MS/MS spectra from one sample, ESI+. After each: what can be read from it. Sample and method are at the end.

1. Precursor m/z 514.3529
205.1224|100[C13H17O2+] 149.0598|82[C9H9O2+] 219.1745|43[C15H23O+] 107.0491|38[C7H7O+] 143.0162|26 206.1257|15 329.1379|13[C19H21O5+] 163.1118|12[C11H15O+] 150.0632|9 115.0213|8 220.1776|8 447.3471|7[C28H47O4+ loss of C3HNO] 89.0056|6 514.3547|5[precursor] 261.1853|5[C17H25O2+] 297.1116|5 81.0700|4[C6H9+]
-> Likely formula C31H44O5 ([M+NH4]+, ion C31H48NO5+). Retention 5.7 min.
Ranked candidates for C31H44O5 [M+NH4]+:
  Cc1cc(CCC(=O)O)cc(C(C)(C)C)c1OC(=O)CCc1cc(C(C)(C)C)c(O)c(C(C)(C)C)c1, p=14%
  none of these, p=86%

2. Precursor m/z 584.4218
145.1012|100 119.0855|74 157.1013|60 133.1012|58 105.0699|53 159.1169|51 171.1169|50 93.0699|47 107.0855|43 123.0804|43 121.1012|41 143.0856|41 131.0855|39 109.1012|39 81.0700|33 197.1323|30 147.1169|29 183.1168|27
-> By mass alone: 171.1169 C13H15+, 159.1169 C12H15+, 157.1013 C12H13+, 147.1169 C11H15+, 145.1012 C11H13+, 143.0856 C11H11+, 133.1012 C10H13+, 131.0855 C10H11+, 123.0804 C8H11O+, 121.1012 C9H13+, 119.0855 C9H11+, 109.1012 C8H13+, 107.0855 C8H11+, 105.0699 C8H9+, 93.0699 C7H9+, 81.0700 C6H9+. Tentative formulas, best first: C38H54N3O2+ (score 0.14, explains 100%). Retention 5.8 min.

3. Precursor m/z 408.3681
89.0598|100 133.0859|46 195.1227|41[C8H19O5+] 391.3422|31[C22H47O5+ loss of NH3] 165.1275|18[C11H17O+] 95.0855|17[C7H11+] 109.1012|16[C8H13+] 95.0492|15[C6H7O+] 85.1013|13[C6H13+] 81.0700|13[C6H9+] 107.0856|12[C8H11+] 83.0857|12[C6H11+] 177.1145|10 392.3466|9 119.0855|9[C9H11+] 121.1012|9[C9H13+] 93.0699|9[C7H9+] 109.0647|8[C7H9O+]
-> Tentatively 2-[2-[2-(2-tetradecoxyethoxy)ethoxy]ethoxy]ethanol, CCCCCCCCCCCCCCOCCOCCOCCOCCO or a related isomer (C22H46O5, [M+NH4]+). Likely class: Organooxygen compounds. Retention 5.7 min.
Ranked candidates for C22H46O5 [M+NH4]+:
  2-[2-[2-(2-tetradecoxyethoxy)ethoxy]ethoxy]ethanol, CCCCCCCCCCCCCCOCCOCCOCCOCCO, p=65%
  none of these, p=35%

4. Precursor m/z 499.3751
254.1387|100[C13H20NO4+] 236.1283|80[C13H18NO3+] 190.1227|31[C12H16NO+] 208.1334|23[C12H18NO2+] 310.2010|19[C17H28NO4+] 255.1425|17 163.1119|13[C11H15O+] 237.1317|11 121.1012|9[C9H13+] 181.1247|9 218.1177|8[C13H16NO2+] 95.0857|7[C7H11+] 145.1014|7[C11H13+] 440.3381|7[C25H46NO5+ loss of C2H5NO] 209.1199|7 162.1277|6[C11H16N+] 109.1014|6[C8H13+] 335.2200|6
-> Best ion formula, uncertain: C27H51N2O6+. Retention 5.7 min.

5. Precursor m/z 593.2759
593.2757|100[precursor] 533.2543|26[C33H33N4O3+ loss of C2H4O2] 534.2575|13 461.2305|8 460.2242|7[C27H30N3O4+] 291.2313|6 93.0699|5[C7H9+] 121.1013|5[C9H13+] 135.1167|5[C10H15+] 81.0701|5[C6H9+] 107.0855|5[C8H11+] 95.0854|4[C7H11+] 79.0544|3[C6H7+] 149.1325|3[C11H17+] 109.1012|3[C8H13+] 105.0699|3[C8H9+] 462.2361|3 310.3144|3
-> Best ion formula, uncertain: C35H37N4O5+. This scan alone may not settle the call. Retention 5.7 min.

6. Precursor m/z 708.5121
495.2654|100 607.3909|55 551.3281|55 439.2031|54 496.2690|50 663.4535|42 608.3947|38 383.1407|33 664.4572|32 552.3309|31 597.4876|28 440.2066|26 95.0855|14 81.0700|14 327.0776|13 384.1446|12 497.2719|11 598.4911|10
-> Neutral losses: C2H7N to 663.4535. By mass alone: 95.0855 C7H11+, 81.0700 C6H9+. Retention 5.8 min.

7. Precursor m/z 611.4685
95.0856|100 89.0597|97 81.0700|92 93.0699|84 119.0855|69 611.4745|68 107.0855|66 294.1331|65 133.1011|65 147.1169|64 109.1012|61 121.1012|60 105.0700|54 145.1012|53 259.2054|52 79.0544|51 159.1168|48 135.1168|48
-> By mass alone: 159.1168 C12H15+, 147.1169 C11H15+, 145.1012 C11H13+, 135.1168 C10H15+, 133.1011 C10H13+, 121.1012 C9H13+, 119.0855 C9H11+, 109.1012 C8H13+, 107.0855 C8H11+, 105.0700 C8H9+, 95.0856 C7H11+, 93.0699 C7H9+, 89.0597 C4H9O2+, 81.0700 C6H9+, 79.0544 C6H7+. Retention 5.8 min.

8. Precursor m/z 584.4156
119.0856|100[C9H11+] 145.1013|90[C11H13+] 121.1012|82[C9H13+] 105.0700|81[C8H9+] 133.1028|76 89.0598|73 107.0856|66[C8H11+] 93.0699|62[C7H9+] 281.1426|61 157.1014|58[C12H13+] 147.1170|55[C11H15+] 81.0701|55[C6H9+] 109.1013|51[C8H13+] 159.1171|50[C12H15+] 95.0856|49[C7H11+] 133.0875|45 135.1169|42[C10H15+] 171.1169|38[C13H15+]
-> Best ion formula, uncertain: C32H58NO8+. Another ion of the same compound would help confirm this. Retention 5.7 min.

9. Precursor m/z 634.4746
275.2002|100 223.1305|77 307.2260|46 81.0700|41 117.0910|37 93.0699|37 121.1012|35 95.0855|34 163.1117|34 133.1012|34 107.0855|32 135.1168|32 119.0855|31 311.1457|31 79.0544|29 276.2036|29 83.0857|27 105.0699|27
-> By mass alone: 163.1117 C11H15O+, 135.1168 C10H15+, 133.1012 C10H13+, 121.1012 C9H13+, 119.0855 C9H11+, 117.0910 C6H13O2+, 107.0855 C8H11+, 105.0699 C8H9+, 95.0855 C7H11+, 93.0699 C7H9+, 83.0857 C6H11+, 81.0700 C6H9+, 79.0544 C6H7+. Retention 5.8 min.

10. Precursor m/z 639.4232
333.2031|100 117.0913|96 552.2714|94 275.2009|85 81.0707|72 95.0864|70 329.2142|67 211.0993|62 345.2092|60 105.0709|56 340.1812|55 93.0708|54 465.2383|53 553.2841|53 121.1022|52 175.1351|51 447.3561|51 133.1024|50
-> By mass alone: 117.0913 C6H13O2+. Retention 5.8 min.

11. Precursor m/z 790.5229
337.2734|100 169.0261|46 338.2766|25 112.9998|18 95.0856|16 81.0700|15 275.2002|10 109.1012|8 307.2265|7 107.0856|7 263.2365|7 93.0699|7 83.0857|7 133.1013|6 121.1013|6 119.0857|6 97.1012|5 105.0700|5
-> By mass alone: 133.1013 C10H13+, 121.1013 C9H13+, 119.0857 C9H11+, 109.1012 C8H13+, 107.0856 C8H11+, 97.1012 C7H13+, 95.0856 C7H11+, 93.0699 C7H9+, 83.0857 C6H11+, 81.0700 C6H9+. Retention 5.8 min.

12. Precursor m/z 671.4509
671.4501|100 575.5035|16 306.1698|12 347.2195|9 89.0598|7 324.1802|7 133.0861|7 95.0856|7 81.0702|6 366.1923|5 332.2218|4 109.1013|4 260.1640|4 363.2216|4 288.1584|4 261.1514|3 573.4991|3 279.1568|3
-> By mass alone: 133.0861 C6H13O3+, 109.1013 C8H13+, 95.0856 C7H11+, 89.0598 C4H9O2+, 81.0702 C6H9+. Retention 5.7 min.

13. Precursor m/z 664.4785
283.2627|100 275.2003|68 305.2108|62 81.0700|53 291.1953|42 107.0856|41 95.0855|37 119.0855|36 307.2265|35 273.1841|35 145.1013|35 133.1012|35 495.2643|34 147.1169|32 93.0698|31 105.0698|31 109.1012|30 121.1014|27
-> Tentative formulas, best first: C38H66NO8+ (score 0.78, explains 91%). The first would be C38H65NO8 as [M+H]+. Assuming C38H66NO8+: assigned ions: 307.2265 C19H31O3+, 305.2108 C19H29O3+, 291.1953 C18H27O3+, 283.2627 C18H35O2+, 275.2003 C18H27O2+, 273.1841 C18H25O2+, 147.1169 C11H15+, 145.1013 C11H13+, 133.1012 C10H13+, 121.1014 C9H13+, 119.0855 C9H11+, 109.1012 C8H13+, 107.0856 C8H11+, 105.0698 C8H9+, 95.0855 C7H11+, 93.0698 C7H9+, 81.0700 C6H9+. Retention 5.7 min.

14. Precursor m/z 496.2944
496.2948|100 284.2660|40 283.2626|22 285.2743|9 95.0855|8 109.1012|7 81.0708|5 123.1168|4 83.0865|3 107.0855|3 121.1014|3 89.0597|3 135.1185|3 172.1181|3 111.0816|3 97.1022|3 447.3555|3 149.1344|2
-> Best ion formula, uncertain: C28H44NNaO3P+. Another ion of the same compound would help confirm this. Retention 5.8 min.

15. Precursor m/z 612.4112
81.0701|100[C6H9+] 275.2010|96[C18H27O2+] 119.0858|91[C9H11+] 95.0855|90[C7H11+] 133.1012|90[C10H13+] 93.0700|87[C7H9+] 107.0856|86[C8H11+] 105.0700|78[C8H9+] 145.1013|77[C11H13+] 121.1013|73[C9H13+] 147.1169|60[C11H15+] 135.1169|59[C10H15+] 161.0964|59[C11H13O+] 109.1012|54[C8H13+] 131.0872|54 159.1171|52[C12H15+] 75.0443|50[C3H7O2+] 79.0544|49[C6H7+]
-> Best ion formula, uncertain: C33H58NO9+. Retention 5.7 min.
Ranked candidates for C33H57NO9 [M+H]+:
  C=CC=CC(C)C(OC(N)=O)C(C)C(O)C(C)CC(C)=CC(C)C(O)C(C)C=CC(O)CC(O)C(C)C(O)C(C)C(=O)O, p=32%
  none of these, p=68%

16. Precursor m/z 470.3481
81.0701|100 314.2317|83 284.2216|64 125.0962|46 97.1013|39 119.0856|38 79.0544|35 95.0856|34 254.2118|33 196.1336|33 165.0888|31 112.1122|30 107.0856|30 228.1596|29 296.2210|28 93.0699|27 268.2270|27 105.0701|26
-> Tentative formulas, best first: C26H48NO6+ (score 0.84, explains 91%). Assuming C26H48NO6+: main product ions: 314.2317 C17H32NO4+, 296.2210 C17H30NO3+, 284.2216 C16H30NO3+, 268.2270 C16H30NO2+, 254.2118 C15H28NO2+, 228.1596 C12H22NO3+, 196.1336 C11H18NO2+, 125.0962 C8H13O+, 119.0856 C9H11+, 112.1122 C7H14N+, 107.0856 C8H11+, 105.0701 C8H9+, 97.1013 C7H13+, 95.0856 C7H11+, 93.0699 C7H9+, 81.0701 C6H9+, 79.0544 C6H7+. Retention 5.7 min.

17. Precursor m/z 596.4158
93.0699|100[C7H9+] 121.1012|81[C9H13+] 135.1168|81[C10H15+] 291.2314|69[C19H31O2+] 81.0700|69[C6H9+] 107.0855|67[C8H11+] 95.0856|62[C7H11+] 79.0544|57[C6H7+] 149.1325|49[C11H17+] 109.1012|36[C8H13+] 133.1012|34[C10H13+] 119.0856|33[C9H11+] 105.0699|28[C8H9+] 91.0542|24[C7H7+] 147.1169|22[C11H15+] 124.0871|19 292.2348|18 145.1012|17[C11H13+]
-> Best ion formula, uncertain: C33H58NO8+. Another ion of the same compound would help confirm this. Retention 5.8 min.

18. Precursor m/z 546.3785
222.1490|100[C13H20NO2+] 124.0756|43[C7H10NO+] 86.0602|42[C4H8NO+] 275.2005|42[C18H27O2+] 81.0701|39[C6H9+] 107.0856|34[C8H11+] 93.0700|32[C7H9+] 119.0857|31[C9H11+] 135.0805|29[C9H11O+] 105.0699|28[C8H9+] 95.0855|28[C7H11+] 109.1012|25[C8H13+] 79.0544|24[C6H7+] 140.0725|24 133.1013|23[C10H13+] 98.0602|22[C5H8NO+] 121.1013|19[C9H13+] 147.1169|18[C11H15+]
-> Best ion formula, uncertain: C32H52NO6+. Retention 5.7 min.

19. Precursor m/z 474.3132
362.1880|100[C20H29NO3P+] 306.1246|65[C16H21NO3P+] 250.0625|48[C12H13NO3P+] 418.2505|32[C24H37NO3P+ loss of C4H8] 363.1913|27 307.1280|13 419.2538|10 251.0658|7 474.3130|7[precursor]
-> Best ion formula, uncertain: C28H45NO3P+. Likely class: Benzene and substituted derivatives. Retention 5.7 min.
Ranked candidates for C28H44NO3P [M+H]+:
  CC(C)(C)c1ccc(OP(N)(=O)Oc2ccc(C(C)(C)C)cc2C(C)(C)C)c(C(C)(C)C)c1 (in silico), p=18%
  none of these, p=82%

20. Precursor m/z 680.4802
495.2657|100[C30H40O4P+] 439.2032|56[C26H32O4P+] 551.3284|47[C34H48O4P+] 607.3912|45[C38H56O4P+ loss of C4H11N] 496.2690|40 383.1407|31[C22H24O4P+] 663.4546|25[C42H64O4P+ loss of NH3] 608.3944|22 552.3321|21 440.2069|17 664.4570|14 327.0775|13[C18H16O4P+] 81.0700|8[C6H9+] 275.2001|8 384.1443|8 95.0855|7[C7H11+] 93.0699|7[C7H9+] 105.0699|6[C8H9+]
-> Likely Tris(2,4-di-tert-butylphenyl)phosphate, CC(C)(C)c1ccc(OP(=O)(Oc2ccc(C(C)(C)C)cc2C(C)(C)C)Oc2ccc(C(C)(C)C)cc2C(C)(C)C)c(C(C)(C)C)c1 (C42H63O4P, [M+NH4]+). Likely class: Organic phosphoric acids and derivatives. Retention 5.8 min.
Ranked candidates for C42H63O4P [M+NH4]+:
  Tris(2,4-di-tert-butylphenyl)phosphate, CC(C)(C)c1ccc(OP(=O)(Oc2ccc(C(C)(C)C)cc2C(C)(C)C)Oc2ccc(C(C)(C)C)cc2C(C)(C)C)c(C(C)(C)C)c1, p=83%
  none of these, p=17%

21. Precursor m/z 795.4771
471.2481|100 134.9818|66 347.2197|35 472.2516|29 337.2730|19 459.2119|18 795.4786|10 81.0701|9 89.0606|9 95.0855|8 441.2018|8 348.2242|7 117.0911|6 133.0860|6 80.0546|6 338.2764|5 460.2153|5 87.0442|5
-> By mass alone: 133.0860 C6H13O3+, 117.0911 C6H13O2+, 95.0855 C7H11+, 87.0442 C4H7O2+, 81.0701 C6H9+. Retention 5.8 min.

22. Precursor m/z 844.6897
664.6240|100[C42H82NO4+] 665.6278|60 262.2527|51[C18H32N+] 280.2632|40[C18H34NO+] 682.6351|24[C42H84NO5+] 646.6142|20[C42H80NO3+] 298.2735|17[C18H36NO2+] 95.0856|15[C7H11+] 683.6373|12 81.0700|12[C6H9+] 119.0856|10[C9H11+] 666.6298|10 281.2677|9 263.2616|9 647.6169|8 83.0857|8[C6H11+] 121.1027|8 109.1013|8[C8H13+]
-> Tentatively the lipid HexCer 42:1;O4 (C48H93NO10, [M+H]+). Retention 5.7 min.

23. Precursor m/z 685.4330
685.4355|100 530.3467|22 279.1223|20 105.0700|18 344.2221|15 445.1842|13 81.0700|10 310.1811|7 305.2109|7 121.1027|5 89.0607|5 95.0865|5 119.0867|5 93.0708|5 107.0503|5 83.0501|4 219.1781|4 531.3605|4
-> The ion is C42H63NaO4P+. Another ion of the same compound would help confirm this. Retention 5.8 min.

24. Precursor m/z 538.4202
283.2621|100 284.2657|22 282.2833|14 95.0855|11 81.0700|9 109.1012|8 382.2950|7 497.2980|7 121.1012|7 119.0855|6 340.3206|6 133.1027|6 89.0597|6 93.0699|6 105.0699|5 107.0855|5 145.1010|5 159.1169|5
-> By mass alone: 159.1169 C12H15+, 145.1010 C11H13+, 121.1012 C9H13+, 119.0855 C9H11+, 109.1012 C8H13+, 107.0855 C8H11+, 105.0699 C8H9+, 95.0855 C7H11+, 93.0699 C7H9+, 89.0597 C4H9O2+, 81.0700 C6H9+. Retention 5.8 min.

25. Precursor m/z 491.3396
362.1880|100[C20H29NO3P+] 306.1247|45[C16H21NO3P+] 418.2505|42[C24H37NO3P+ loss of C4H11N] 363.1914|27 474.3130|24[C28H45NO3P+ loss of NH3] 250.0624|18[C12H13NO3P+] 419.2539|14 475.3162|9 307.1280|9
-> Best ion formula, uncertain: C28H48N2O3P+. Another ion of the same compound would help confirm this. Retention 5.7 min.

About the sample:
Organism or sample type: Zea mays with Bacillus subtilis
Acquired on: Q-Exactive
Preparation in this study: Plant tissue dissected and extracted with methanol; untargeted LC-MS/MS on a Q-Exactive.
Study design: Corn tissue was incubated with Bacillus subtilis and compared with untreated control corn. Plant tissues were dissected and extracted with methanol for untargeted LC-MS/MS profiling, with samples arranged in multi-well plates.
Treatment: Bacillus subtilis inoculation
Material: corn plant tissue
Extract: methanol
Title: Corn-Bacillus Interaction V
Keywords: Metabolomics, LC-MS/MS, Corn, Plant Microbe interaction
